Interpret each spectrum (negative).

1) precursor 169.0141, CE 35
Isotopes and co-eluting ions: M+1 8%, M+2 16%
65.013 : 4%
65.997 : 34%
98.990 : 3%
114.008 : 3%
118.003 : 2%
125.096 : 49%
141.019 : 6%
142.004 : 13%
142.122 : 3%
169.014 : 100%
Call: Probably not a sample metabolite as such: magnesium adduct ion, MgC7H3N3O-. RT = 16.6 min

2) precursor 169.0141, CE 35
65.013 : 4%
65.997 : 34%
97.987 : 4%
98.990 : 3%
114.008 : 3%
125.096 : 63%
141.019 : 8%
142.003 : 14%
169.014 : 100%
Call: Probably not a sample metabolite as such: magnesium adduct ion, MgC7H3N3O-. The spectrum may be mixed. RT = 18.6 min

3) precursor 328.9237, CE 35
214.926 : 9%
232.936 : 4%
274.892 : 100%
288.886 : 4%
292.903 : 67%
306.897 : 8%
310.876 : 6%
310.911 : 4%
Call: Likely inorganic or metal-containing ion. RT = 18.9 min

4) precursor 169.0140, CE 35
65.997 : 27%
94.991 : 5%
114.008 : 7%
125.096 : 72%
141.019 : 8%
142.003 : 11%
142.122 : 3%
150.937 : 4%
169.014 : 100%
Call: Probably not a sample metabolite as such: magnesium adduct ion, MgC7H3N3O-. The spectrum may be mixed. RT = 19.2 min

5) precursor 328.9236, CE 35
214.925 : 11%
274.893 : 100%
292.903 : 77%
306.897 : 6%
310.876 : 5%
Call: Likely inorganic or metal-containing ion. RT = 19.7 min

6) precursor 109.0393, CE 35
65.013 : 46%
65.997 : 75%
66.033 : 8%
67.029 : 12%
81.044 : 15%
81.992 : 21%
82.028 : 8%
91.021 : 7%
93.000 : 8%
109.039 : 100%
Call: Probably not a sample metabolite as such: magnesium adduct ion, MgC4H7NO-. The spectrum may be mixed. RT = 19.9 min

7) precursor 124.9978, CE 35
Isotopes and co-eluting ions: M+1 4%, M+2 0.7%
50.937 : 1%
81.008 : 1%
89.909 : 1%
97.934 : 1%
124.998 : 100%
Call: Likely inorganic or metal-containing ion. RT = 20.1 min

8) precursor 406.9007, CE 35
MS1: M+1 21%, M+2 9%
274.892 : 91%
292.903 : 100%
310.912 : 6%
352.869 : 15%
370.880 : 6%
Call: Likely inorganic or metal-containing ion. RT = 21.0 min

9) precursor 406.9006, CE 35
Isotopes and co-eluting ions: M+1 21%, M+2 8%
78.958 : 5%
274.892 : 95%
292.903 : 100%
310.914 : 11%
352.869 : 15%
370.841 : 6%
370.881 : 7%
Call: Likely inorganic or metal-containing ion. RT = 22.3 min

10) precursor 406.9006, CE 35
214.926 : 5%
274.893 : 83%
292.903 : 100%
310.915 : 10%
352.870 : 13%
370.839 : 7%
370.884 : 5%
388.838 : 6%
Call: Likely inorganic or metal-containing ion. RT = 22.8 min

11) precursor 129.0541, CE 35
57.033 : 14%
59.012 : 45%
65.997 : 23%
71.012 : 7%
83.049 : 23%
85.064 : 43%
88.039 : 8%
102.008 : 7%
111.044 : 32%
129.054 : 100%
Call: The ion is C6H9O3-. The spectrum may be mixed. RT = 25.0 min

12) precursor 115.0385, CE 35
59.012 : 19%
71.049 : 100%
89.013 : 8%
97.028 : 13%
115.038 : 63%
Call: Likely formula C5H8O3 ([M-H]-, ion C5H7O3-). The spectrum may be mixed. RT = 27.4 min.
Ranked candidates for C5H8O3 [M-H]-: 5-oxopentanoate, O=CCCCC(=O)O (0.18) | Levulinic acid, CC(=O)CCC(=O)O (0.07) | 4-hydroxypent-2-enoic acid, CC(O)C=CC(=O)O (0.06) | 2-Methylacetoacetic acid, CC(=O)C(C)C(=O)O (0.04) | 5-hydroxypent-4-enoic acid, O=C(O)CCC=CO (in silico) (0.03) | other (0.62)
Annotated peaks: m/z 59.012 C2H3O2- loss of C3H4O | m/z 71.049 C4H7O- loss of CO2

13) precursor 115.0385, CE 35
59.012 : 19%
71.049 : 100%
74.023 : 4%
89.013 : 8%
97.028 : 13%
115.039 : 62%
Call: Likely formula C5H8O3 ([M-H]-, ion C5H7O3-). The spectrum may be mixed. RT = 27.8 min.
Ranked candidates for C5H8O3 [M-H]-: 5-oxopentanoate, O=CCCCC(=O)O (0.18) | Levulinic acid, CC(=O)CCC(=O)O (0.07) | 4-hydroxypent-2-enoic acid, CC(O)C=CC(=O)O (0.06) | 2-Methylacetoacetic acid, CC(=O)C(C)C(=O)O (0.04) | 5-hydroxypent-4-enoic acid, O=C(O)CCC=CO (in silico) (0.03) | other (0.62)
Annotated peaks: m/z 59.012 C2H3O2- loss of C3H4O | m/z 71.049 C4H7O- loss of CO2

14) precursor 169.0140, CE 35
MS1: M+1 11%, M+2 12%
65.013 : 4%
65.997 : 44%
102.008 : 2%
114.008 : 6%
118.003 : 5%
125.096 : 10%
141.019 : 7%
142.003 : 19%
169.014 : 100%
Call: Probably not a sample metabolite as such: magnesium adduct ion, MgC7H3N3O-. RT = 28.0 min

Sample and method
Run details: a blank or control run
Repository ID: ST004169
